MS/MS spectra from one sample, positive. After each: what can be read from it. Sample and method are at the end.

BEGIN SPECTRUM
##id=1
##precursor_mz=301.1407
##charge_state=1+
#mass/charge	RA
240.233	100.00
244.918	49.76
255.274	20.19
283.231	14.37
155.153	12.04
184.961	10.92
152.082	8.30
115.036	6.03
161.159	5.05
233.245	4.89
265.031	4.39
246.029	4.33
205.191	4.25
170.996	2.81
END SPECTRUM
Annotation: Ion formula probably C16H22NaO4+. A better scan would help confirm this. Some main peaks are unassigned, so the spectrum may be mixed. tR 32.2 min.

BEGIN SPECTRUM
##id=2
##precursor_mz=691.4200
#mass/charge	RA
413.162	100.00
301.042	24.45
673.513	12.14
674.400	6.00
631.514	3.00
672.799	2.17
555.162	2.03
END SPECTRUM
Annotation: Ion formula probably C40H60NaO8+. A better scan would help confirm this. tR 32.3 min.

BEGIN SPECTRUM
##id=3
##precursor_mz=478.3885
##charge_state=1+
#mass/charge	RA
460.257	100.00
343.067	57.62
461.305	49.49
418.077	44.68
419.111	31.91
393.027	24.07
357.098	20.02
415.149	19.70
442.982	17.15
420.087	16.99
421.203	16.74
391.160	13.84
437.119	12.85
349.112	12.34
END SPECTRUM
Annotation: Ion formula probably C29H52NO4+. Some main peaks are unassigned, so the spectrum may be mixed. tR 32.4 min.

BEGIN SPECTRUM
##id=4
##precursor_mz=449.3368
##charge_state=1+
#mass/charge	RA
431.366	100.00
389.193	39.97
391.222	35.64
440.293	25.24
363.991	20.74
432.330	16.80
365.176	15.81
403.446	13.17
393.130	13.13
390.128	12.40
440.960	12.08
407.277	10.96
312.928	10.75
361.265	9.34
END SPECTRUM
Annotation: Ion formula probably C26H45N2O4+. A better scan would help confirm this. Some main peaks are unassigned, so the spectrum may be mixed. tR 32.4 min.

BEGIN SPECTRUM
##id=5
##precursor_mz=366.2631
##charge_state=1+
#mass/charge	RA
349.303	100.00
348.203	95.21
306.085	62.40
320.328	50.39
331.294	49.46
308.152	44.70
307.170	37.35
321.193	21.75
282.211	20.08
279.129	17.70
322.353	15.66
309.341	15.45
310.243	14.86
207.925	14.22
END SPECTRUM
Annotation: Ion formula probably C21H36NO4+. Some main peaks are unassigned, so the spectrum may be mixed. tR 32.5 min.

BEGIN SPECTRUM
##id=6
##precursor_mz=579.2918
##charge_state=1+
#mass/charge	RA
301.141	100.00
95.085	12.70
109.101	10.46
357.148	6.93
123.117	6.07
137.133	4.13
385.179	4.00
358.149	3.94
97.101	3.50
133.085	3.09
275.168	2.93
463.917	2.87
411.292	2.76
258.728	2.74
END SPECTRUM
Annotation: Ion formula probably C32H44NaO8+. Confidence 0.59. tR 32.5 min.
Assigned peaks: 385.179: C24H26NaO3+ (loss of C8H18O5); 301.141: C16H22NaO4+; 137.133: C10H17+; 123.117: C9H15+; 109.101: C8H13+; 95.085: C7H11+

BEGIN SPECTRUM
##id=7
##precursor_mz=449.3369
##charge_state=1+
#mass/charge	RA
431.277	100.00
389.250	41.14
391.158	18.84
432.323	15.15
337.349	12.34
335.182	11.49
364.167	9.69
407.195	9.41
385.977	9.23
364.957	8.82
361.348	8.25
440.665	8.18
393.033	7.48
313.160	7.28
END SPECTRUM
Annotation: Ion formula probably C26H45N2O4+. A better scan would help confirm this. Some main peaks are unassigned, so the spectrum may be mixed. tR 32.8 min.

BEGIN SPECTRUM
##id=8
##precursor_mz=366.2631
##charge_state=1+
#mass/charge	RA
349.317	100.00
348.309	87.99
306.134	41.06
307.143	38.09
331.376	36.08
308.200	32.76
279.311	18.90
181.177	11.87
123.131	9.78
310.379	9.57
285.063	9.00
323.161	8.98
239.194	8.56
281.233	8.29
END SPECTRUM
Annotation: Ion formula probably C21H36NO4+. Some main peaks are unassigned, so the spectrum may be mixed. tR 32.9 min.

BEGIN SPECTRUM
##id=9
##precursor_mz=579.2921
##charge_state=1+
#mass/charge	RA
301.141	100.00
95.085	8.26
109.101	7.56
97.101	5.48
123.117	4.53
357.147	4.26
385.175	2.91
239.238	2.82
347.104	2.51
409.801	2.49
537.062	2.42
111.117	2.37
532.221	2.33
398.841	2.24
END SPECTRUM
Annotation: Ion formula probably C32H44NaO8+. Confidence 0.59. tR 33.1 min.
Assigned peaks: 357.147: C22H22NaO3+; 301.141: C16H22NaO4+; 123.117: C9H15+; 109.101: C8H13+; 97.101: C7H13+; 95.085: C7H11+

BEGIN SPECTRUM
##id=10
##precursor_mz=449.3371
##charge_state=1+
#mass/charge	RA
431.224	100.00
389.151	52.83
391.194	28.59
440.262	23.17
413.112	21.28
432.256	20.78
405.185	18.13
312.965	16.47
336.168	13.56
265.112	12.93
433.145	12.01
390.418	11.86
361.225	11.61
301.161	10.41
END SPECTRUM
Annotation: Ion formula probably C26H45N2O4+. A better scan would help confirm this. Some main peaks are unassigned, so the spectrum may be mixed. tR 33.2 min.

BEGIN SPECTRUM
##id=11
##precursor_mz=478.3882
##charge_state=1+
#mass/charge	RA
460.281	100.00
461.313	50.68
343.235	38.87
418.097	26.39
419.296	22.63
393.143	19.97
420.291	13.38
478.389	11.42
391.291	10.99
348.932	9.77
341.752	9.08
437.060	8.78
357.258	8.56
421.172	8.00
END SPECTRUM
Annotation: Ion formula probably C29H52NO4+. A better scan would help confirm this. Some main peaks are unassigned, so the spectrum may be mixed. tR 33.3 min.

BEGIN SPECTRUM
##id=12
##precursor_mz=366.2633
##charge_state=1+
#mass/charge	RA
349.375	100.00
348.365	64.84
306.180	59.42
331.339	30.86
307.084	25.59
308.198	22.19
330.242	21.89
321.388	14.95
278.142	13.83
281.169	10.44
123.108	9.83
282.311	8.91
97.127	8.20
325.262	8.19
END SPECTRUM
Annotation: Ion formula probably C21H36NO4+. Some main peaks are unassigned, so the spectrum may be mixed. tR 33.4 min.

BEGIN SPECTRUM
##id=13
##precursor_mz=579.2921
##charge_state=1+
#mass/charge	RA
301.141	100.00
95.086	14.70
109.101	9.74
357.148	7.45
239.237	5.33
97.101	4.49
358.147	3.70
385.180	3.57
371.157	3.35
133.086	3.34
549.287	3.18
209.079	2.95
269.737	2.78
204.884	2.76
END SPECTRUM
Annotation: Ion formula probably C32H44NaO8+. Confidence 0.59. tR 33.7 min.
Assigned peaks: 301.141: C16H22NaO4+; 239.237: C16H31O+; 109.101: C8H13+; 97.101: C7H13+; 95.086: C7H11+

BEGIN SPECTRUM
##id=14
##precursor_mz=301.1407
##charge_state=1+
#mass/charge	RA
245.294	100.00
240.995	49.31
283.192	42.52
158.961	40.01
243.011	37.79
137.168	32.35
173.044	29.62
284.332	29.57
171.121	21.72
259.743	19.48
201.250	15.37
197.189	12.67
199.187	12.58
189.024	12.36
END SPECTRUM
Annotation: Ion formula probably C16H22NaO4+. A better scan would help confirm this. tR 33.8 min.

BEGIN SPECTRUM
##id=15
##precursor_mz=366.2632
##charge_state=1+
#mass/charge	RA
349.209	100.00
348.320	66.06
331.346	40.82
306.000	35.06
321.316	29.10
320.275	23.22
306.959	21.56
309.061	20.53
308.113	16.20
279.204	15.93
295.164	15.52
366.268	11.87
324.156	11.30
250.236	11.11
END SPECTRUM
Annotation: Ion formula probably C21H36NO4+. Some main peaks are unassigned, so the spectrum may be mixed. tR 33.8 min.

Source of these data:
Species: Homo sapiens
MS platform: LTQ Velos ETD
Method: LC-MS/MS lipidomics, positive mode
Material: blood plasma
Clinical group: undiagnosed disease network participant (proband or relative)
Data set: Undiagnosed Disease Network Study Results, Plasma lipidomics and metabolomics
